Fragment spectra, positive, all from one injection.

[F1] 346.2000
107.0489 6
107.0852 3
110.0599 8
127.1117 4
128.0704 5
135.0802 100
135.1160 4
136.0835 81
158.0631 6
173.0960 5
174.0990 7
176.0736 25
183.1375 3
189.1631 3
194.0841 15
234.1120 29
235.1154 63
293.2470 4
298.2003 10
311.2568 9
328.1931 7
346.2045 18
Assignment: Low-mass fragments fit 135.0802 C9H11O+, 128.0704 C6H10NO2+, 110.0599 C6H8NO+, 107.0489 C7H7O+. It comes off at 8.1 min.

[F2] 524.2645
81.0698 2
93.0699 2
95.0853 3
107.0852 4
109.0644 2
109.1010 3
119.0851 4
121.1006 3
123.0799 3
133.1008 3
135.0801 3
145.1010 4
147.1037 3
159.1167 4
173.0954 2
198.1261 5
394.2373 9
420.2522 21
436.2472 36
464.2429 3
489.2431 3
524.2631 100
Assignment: Low-mass fragments fit 135.0801 C9H11O+, 123.0799 C8H11O+, 119.0851 C9H11+, 109.1010 C8H13+, 109.0644 C7H9O+, 107.0852 C8H11+, 95.0853 C7H11+, 93.0699 C7H9+, 81.0698 C6H9+. Tentative formulas, best first: C30H38NO7+ (91% of fragment height). It comes off at 8.1 min.

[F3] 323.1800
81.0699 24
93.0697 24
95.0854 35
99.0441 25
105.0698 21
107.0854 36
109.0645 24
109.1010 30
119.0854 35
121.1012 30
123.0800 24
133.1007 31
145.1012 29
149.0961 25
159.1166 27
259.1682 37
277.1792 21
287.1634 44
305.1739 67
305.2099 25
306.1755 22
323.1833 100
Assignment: Low-mass fragments fit 149.0961 C10H13O+, 123.0800 C8H11O+, 119.0854 C9H11+, 109.1010 C8H13+, 109.0645 C7H9O+, 107.0854 C8H11+, 105.0698 C8H9+, 99.0441 C5H7O2+, 95.0854 C7H11+, 93.0697 C7H9+, 81.0699 C6H9+. It comes off at 7.8 min.

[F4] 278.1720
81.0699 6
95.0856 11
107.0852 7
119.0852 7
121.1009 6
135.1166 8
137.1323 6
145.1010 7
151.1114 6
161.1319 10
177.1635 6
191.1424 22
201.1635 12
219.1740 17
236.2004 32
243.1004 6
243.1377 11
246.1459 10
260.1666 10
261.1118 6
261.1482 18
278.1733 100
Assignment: Precursor loses CH4O to 246.1459. Low-mass fragments fit 151.1114 C10H15O+, 137.1323 C10H17+, 135.1166 C10H15+, 107.0852 C8H11+, 95.0856 C7H11+, 81.0699 C6H9+. It comes off at 8.0 min.

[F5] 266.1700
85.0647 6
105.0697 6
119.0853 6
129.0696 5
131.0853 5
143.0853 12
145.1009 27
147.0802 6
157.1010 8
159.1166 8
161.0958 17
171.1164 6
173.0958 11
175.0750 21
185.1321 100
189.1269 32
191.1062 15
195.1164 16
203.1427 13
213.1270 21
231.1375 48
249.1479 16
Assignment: Low-mass fragments fit 119.0853 C9H11+, 105.0697 C8H9+, 85.0647 C5H9O+. It comes off at 7.9 min.

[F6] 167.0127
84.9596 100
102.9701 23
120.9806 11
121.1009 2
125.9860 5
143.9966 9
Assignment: Likely inorganic or metal-containing ion. It comes off at 7.9 min.

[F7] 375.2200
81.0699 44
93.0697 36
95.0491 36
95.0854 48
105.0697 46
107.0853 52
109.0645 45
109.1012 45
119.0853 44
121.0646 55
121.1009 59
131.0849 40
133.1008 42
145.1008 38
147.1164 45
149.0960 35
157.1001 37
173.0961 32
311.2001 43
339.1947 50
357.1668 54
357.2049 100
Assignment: Low-mass fragments fit 149.0960 C10H13O+, 147.1164 C11H15+, 131.0849 C10H11+, 121.0646 C8H9O+, 119.0853 C9H11+, 109.1012 C8H13+, 109.0645 C7H9O+, 107.0853 C8H11+, 105.0697 C8H9+, 95.0854 C7H11+, 95.0491 C6H7O+, 93.0697 C7H9+, 81.0699 C6H9+. It comes off at 8.0 min.

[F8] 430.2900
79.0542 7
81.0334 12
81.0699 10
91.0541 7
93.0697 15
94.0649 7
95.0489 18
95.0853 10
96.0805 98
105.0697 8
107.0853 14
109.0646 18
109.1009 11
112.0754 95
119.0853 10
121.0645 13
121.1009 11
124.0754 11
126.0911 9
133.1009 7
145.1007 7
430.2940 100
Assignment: Low-mass fragments fit 126.0911 C7H12NO+, 124.0754 C7H10NO+, 121.0645 C8H9O+, 119.0853 C9H11+, 112.0754 C6H10NO+, 109.1009 C8H13+, 109.0646 C7H9O+, 107.0853 C8H11+, 105.0697 C8H9+, 96.0805 C6H10N+, 95.0853 C7H11+, 95.0489 C6H7O+, 94.0649 C6H8N+, 93.0697 C7H9+, 91.0541 C7H7+, 81.0699 C6H9+, 81.0334 C5H5O+, 79.0542 C6H7+. Tentative formulas, best first: C21H40N3O6+ (100% of fragment height). It comes off at 8.2 min.

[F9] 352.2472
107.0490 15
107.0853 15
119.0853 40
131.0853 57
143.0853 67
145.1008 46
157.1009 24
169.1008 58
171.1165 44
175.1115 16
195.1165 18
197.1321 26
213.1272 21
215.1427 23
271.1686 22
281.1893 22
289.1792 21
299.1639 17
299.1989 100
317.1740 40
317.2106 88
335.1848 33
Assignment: Precursor loses H2O + NH3 to 317.2106. Low-mass fragments fit 143.0853 C11H11+, 131.0853 C10H11+, 119.0853 C9H11+, 107.0853 C8H11+, 107.0490 C7H7O+. Tentative formulas, best first: C20H34NO4+ (71% of fragment height). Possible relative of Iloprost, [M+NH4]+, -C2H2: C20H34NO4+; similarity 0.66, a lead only. It comes off at 8.0 min.

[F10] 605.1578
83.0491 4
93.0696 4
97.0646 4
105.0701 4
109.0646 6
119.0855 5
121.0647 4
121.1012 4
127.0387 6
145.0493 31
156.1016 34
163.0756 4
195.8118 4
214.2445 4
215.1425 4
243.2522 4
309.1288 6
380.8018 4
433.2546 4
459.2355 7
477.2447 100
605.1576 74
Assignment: Low-mass fragments fit 156.1016 C8H14NO2+, 145.0493 C6H9O4+, 127.0387 C6H7O3+, 109.0646 C7H9O+. It comes off at 7.9 min.

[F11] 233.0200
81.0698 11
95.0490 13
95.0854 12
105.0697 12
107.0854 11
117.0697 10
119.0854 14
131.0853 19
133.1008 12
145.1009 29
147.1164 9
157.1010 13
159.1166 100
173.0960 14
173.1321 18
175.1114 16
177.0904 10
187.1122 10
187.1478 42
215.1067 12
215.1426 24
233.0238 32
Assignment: Low-mass fragments fit 95.0490 C6H7O+, 81.0698 C6H9+. It comes off at 8.0 min.

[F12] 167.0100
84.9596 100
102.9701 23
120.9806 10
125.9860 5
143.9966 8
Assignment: Reads as calcium adduct ion (CaC3H8N2O2Na+). It comes off at 8.0 min.

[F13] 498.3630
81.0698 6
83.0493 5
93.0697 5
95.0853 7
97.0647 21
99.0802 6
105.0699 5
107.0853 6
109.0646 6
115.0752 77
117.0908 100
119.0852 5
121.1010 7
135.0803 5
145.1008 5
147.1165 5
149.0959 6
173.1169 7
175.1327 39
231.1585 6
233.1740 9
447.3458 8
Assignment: C24H52NO9+; most likely C24H48O9 as [M+NH4]+. No structure assigned. It comes off at 7.9 min.
Assigned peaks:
  233.1740 C12H25O4+
  231.1585 C12H23O4+
  175.1327 C9H19O3+
  173.1169 C9H17O3+
  149.0959 C10H13O+
  147.1165 C11H15+
  135.0803 C9H11O+
  119.0852 C9H11+
  117.0908 C6H13O2+
  115.0752 C6H11O2+
  109.0646 C7H9O+
  107.0853 C8H11+
  105.0699 C8H9+
  99.0802 C6H11O+
  97.0647 C6H9O+
  95.0853 C7H11+
  93.0697 C7H9+
  83.0493 C5H7O+
  81.0698 C6H9+

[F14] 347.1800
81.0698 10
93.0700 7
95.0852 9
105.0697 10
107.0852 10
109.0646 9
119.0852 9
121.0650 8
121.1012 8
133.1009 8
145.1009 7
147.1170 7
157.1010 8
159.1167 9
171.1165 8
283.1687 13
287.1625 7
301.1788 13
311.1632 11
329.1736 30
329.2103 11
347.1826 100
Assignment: Low-mass fragments fit 171.1165 C13H15+, 157.1010 C12H13+, 147.1170 C11H15+, 121.0650 C8H9O+, 119.0852 C9H11+, 109.0646 C7H9O+, 107.0852 C8H11+, 105.0697 C8H9+, 95.0852 C7H11+, 93.0700 C7H9+, 81.0698 C6H9+. It comes off at 8.3 min.

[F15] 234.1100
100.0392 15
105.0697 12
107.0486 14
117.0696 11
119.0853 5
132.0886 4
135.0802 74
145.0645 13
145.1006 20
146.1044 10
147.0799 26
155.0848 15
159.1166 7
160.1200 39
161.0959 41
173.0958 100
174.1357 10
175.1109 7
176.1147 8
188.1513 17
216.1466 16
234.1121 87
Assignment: C13H16NO3+; most likely C13H15NO3 as [M+H]+. No structure assigned. It comes off at 8.1 min.
Assigned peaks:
  234.1121 C13H16NO3+ (precursor)
  175.1109 C12H15O+ (loss of CHNO2)
  173.0958 C12H13O+ (loss of CH3NO2)
  161.0959 C11H13O+ (loss of C2H3NO2)
  155.0848 C12H11+ (loss of CH5NO3)
  147.0799 C10H11O+ (loss of C3H5NO2)
  145.0645 C10H9O+ (loss of C3H7NO2)
  135.0802 C9H11O+ (loss of C4H5NO2)
  119.0853 C9H11+
  117.0696 C9H9+
  107.0486 C7H7O+
  105.0697 C8H9+
  100.0392 C4H6NO2+

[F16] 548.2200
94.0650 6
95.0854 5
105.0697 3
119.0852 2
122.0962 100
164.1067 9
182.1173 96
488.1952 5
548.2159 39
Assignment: Low-mass fragments fit 164.1067 C10H14NO+, 122.0962 C8H12N+, 95.0854 C7H11+, 94.0650 C6H8N+. It comes off at 7.9 min.

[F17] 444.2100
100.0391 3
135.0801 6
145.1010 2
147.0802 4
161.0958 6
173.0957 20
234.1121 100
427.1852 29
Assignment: Likely CC(C)(c1ccc(OCC2CNC(=O)O2)cc1)c1ccc(OCC2CNC(=O)O2)cc1 (C23H26N2O6, [M+NH4]+). It comes off at 8.0 min.
Assigned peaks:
  427.1852 C23H27N2O6+ (loss of NH3)
  234.1121 C13H16NO3+ (piece *C(C)(C)c1ccc(OCC2CNC(=O)O2)cc1)
  173.0957 C12H13O+
  161.0958 C11H13O+
  147.0802 C10H11O+
  135.0801 C9H11O+
Structure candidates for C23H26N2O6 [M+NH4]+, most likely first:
  CC(C)(c1ccc(OCC2CNC(=O)O2)cc1)c1ccc(OCC2CNC(=O)O2)cc1, p=0.73
  something else, p=0.27

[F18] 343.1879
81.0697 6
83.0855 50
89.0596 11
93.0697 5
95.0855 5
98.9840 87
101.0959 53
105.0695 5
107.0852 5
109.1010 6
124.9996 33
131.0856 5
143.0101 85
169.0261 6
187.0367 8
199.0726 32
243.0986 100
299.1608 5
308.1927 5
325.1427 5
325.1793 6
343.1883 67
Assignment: Tentatively bis(2-butoxyethyl) 2-hydroxyethyl phosphate, CCCCOCCOP(=O)(OCCO)OCCOCCCC (C14H31O7P, [M+H]+). It comes off at 8.1 min.
Assigned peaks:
  343.1883 C14H32O7P+ (precursor)
  299.1608 C12H28O6P+ (loss of C2H4O)
  243.0986 C8H20O6P+
  199.0726 C6H16O5P+
  187.0367 C4H12O6P+
  169.0261 C4H10O5P+
  143.0101 C2H8O5P+
  131.0856 C10H11+
  124.9996 C2H6O4P+
  109.1010 C8H13+
  107.0852 C8H11+
  105.0695 C8H9+
  101.0959 C6H13O+
  98.9840 H4O4P+
  95.0855 C7H11+
  93.0697 C7H9+
  89.0596 C4H9O2+
  83.0855 C6H11+
  81.0697 C6H9+
Structure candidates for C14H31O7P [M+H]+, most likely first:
  bis(2-butoxyethyl) 2-hydroxyethyl phosphate, CCCCOCCOP(=O)(OCCO)OCCOCCCC, p=0.62
  CCCCOCCOCCOP(=O)(O)OCCOCCCC (in silico), p=0.05
  something else, p=0.33

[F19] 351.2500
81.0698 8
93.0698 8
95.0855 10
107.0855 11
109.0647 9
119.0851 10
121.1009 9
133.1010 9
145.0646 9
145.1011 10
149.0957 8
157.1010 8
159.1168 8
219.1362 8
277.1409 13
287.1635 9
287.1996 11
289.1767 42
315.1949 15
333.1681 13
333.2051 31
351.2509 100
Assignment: Low-mass fragments fit 149.0957 C10H13O+, 119.0851 C9H11+, 109.0647 C7H9O+, 107.0855 C8H11+, 95.0855 C7H11+, 93.0698 C7H9+, 81.0698 C6H9+. It comes off at 7.8 min.

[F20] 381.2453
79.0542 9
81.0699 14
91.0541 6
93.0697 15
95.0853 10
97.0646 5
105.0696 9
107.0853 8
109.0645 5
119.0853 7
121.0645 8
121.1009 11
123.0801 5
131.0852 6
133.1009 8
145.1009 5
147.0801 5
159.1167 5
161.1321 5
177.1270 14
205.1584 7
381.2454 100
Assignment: Tentative formulas, best first: C22H37O3S+ (100% of fragment height). Assuming C22H37O3S+: fragments: 205.1584 C14H21O+, 177.1270 C12H17O+, 161.1321 C12H17+, 147.0801 C10H11O+, 131.0852 C10H11+, 123.0801 C8H11O+, 121.0645 C8H9O+, 119.0853 C9H11+, 109.0645 C7H9O+, 107.0853 C8H11+, 105.0696 C8H9+, 97.0646 C6H9O+, 95.0853 C7H11+, 93.0697 C7H9+, 91.0541 C7H7+, 81.0699 C6H9+, 79.0542 C6H7+. It comes off at 8.2 min.

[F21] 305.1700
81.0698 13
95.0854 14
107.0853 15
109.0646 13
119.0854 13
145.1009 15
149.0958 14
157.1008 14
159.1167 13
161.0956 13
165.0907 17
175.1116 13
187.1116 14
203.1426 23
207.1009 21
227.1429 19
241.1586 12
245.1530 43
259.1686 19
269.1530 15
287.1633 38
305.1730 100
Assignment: Low-mass fragments fit 119.0854 C9H11+, 109.0646 C7H9O+, 107.0853 C8H11+, 95.0854 C7H11+, 81.0698 C6H9+. It comes off at 7.8 min.

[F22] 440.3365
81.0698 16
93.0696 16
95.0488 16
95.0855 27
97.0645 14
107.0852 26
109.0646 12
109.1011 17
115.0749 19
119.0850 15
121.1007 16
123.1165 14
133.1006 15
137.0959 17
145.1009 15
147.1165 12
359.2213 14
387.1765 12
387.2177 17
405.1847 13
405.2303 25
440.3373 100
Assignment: Ion formula probably C25H46NO5+. It comes off at 8.1 min.
Assigned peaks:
  440.3373 C25H46NO5+ (precursor)
  147.1165 C11H15+
  137.0959 C9H13O+
  123.1165 C9H15+
  119.0850 C9H11+
  115.0749 C6H11O2+
  109.1011 C8H13+
  109.0646 C7H9O+
  107.0852 C8H11+
  97.0645 C6H9O+
  95.0855 C7H11+
  95.0488 C6H7O+
  93.0696 C7H9+
  81.0698 C6H9+
